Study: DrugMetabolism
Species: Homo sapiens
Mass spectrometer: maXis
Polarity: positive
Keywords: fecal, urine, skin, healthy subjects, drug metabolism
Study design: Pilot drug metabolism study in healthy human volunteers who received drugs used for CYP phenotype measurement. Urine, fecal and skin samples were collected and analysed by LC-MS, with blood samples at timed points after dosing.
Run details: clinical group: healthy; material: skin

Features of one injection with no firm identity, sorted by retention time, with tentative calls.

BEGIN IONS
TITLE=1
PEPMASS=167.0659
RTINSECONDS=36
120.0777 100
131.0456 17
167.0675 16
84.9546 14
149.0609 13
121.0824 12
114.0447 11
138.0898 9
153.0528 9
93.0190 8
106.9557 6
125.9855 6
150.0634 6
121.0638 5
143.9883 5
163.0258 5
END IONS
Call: Ion formula probably C4H11N2O5+. This ion alone may not settle the call. Some main peaks are unassigned, so the spectrum may be mixed.

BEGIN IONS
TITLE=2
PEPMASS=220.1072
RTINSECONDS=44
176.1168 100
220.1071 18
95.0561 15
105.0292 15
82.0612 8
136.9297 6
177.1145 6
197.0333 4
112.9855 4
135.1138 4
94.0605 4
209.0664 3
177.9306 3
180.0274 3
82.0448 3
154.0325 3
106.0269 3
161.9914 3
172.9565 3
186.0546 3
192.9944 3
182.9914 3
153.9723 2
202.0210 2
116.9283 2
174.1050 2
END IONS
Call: Neutral losses: CO2 to 176.1168. Ion formula probably C11H14N3O2+. This spectrum alone may not be enough to confirm it.

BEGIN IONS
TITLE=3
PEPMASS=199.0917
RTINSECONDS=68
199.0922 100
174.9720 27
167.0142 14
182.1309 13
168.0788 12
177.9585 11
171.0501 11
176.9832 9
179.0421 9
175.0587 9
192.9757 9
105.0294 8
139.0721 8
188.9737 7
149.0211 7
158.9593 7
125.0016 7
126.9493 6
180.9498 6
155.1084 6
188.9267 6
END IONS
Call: Ion formula probably C8H16NaO4+. This ion alone may not settle the call.

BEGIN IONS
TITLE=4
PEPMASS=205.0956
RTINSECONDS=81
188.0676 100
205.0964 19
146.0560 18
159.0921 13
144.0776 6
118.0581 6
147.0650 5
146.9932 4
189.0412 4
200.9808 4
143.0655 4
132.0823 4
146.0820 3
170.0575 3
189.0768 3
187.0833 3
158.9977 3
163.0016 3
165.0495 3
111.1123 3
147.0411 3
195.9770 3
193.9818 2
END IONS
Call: Neutral losses: NH3 to 188.0676. Ion formula C11H13N2O2+; adduct and structure open. A better scan would help confirm this.

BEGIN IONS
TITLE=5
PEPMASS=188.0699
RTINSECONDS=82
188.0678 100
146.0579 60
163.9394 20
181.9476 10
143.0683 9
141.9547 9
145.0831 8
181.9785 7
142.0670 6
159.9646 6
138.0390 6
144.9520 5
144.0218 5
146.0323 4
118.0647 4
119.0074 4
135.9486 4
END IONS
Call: Neutral losses: C2H2O to 146.0579. Ion formula C11H10NO2+; adduct and structure open.

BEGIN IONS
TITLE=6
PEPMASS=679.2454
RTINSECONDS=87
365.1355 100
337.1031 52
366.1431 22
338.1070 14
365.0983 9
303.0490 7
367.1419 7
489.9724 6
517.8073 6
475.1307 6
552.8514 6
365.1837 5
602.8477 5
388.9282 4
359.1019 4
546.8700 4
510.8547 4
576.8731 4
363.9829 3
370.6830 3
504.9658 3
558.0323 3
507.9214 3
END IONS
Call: Ion formula probably C35H35N8O5S+. A better scan would help confirm this.
Candidates for C35H34N8O5S [M+H]+, with the chance of each: [C-]#[N+]C(=Cc1cc2c(s1)-c1ccc(N(C)CCOC(=O)NCc3ccc(COc4nc(N)nc5nc[nH]c45)cc3)cc1C2(C)C)C(=O)OC 10%; COC(=O)C(C#N)=Cc1cc2c(s1)-c1ccc(N(C)CCOC(=O)NCc3ccc(COc4nc(N)nc5nc[nH]c45)cc3)cc1C2(C)C 4%; none of these 86%

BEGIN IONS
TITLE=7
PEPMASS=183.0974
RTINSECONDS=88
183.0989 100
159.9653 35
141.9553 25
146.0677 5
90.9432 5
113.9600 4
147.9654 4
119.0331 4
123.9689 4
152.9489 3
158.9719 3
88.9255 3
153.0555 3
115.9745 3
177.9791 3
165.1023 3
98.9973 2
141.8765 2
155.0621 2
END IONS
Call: Reads as inorganic or metal-containing ion.

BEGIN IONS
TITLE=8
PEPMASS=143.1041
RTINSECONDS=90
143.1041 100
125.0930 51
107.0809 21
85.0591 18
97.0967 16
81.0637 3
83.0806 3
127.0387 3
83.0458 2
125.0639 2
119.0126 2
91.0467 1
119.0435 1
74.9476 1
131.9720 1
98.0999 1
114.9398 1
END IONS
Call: Neutral losses: H2O to 125.0930. Ion formula probably C6H16NaO2+. This ion alone may not settle the call.

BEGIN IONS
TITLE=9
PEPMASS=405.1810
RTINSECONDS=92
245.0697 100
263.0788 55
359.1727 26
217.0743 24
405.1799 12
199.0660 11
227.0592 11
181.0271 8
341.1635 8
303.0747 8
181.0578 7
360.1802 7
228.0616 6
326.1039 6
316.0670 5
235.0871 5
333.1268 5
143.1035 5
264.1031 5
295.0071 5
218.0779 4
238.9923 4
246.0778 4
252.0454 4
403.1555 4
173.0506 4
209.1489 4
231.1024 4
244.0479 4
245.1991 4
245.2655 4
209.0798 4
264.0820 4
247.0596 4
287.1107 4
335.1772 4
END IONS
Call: Neutral losses: CH2O2 to 359.1727. Ion formula probably C24H25N2O4+. A better scan would help confirm this.

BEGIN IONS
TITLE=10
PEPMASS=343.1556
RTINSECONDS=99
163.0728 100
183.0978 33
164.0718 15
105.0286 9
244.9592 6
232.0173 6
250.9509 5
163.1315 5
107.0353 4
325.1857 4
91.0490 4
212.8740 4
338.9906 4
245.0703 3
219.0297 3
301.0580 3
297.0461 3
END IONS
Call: Ion formula C20H23O5+; adduct and structure open. A better scan would help confirm this. Some main peaks are unassigned, so the spectrum may be mixed.

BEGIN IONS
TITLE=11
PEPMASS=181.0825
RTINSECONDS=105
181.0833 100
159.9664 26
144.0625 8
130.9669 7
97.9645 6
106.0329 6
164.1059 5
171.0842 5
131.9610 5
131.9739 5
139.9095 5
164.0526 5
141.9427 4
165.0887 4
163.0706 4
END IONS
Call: Reads as inorganic or metal-containing ion. A better scan would help confirm this.

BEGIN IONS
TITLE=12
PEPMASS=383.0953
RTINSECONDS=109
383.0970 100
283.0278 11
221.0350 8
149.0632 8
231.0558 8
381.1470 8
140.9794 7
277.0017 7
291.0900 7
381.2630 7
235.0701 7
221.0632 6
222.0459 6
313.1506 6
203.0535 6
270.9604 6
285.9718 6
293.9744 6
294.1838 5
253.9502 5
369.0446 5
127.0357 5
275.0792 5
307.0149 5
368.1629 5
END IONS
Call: Ion formula probably C15H20NaO10+. A better scan would help confirm this.

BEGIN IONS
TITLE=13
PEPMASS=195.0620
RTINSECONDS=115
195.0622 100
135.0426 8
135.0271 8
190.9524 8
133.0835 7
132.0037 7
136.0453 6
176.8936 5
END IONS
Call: Ion formula probably C8H12NaO4+. A better scan would help confirm this.

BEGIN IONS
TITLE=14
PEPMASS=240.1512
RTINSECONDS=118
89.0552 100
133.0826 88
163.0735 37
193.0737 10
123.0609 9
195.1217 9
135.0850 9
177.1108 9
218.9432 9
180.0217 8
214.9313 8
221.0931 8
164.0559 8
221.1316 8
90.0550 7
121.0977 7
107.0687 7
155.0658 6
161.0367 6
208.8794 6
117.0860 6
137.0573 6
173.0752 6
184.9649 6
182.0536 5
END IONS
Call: No formula scored well. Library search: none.

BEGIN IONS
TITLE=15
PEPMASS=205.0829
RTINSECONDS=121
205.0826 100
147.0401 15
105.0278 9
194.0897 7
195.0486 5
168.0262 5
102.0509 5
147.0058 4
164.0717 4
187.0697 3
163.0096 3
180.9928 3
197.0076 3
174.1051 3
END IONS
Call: Ion formula probably C10H14NaO3+. A better scan would help confirm this.

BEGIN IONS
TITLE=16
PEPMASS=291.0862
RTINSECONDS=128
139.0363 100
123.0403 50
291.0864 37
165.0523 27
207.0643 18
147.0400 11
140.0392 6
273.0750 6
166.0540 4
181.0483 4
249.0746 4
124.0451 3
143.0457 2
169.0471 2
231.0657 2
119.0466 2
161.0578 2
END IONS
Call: Ion formula C15H15O6+; adduct and structure open. A better scan would help confirm this. Some main peaks are unassigned, so the spectrum may be mixed.
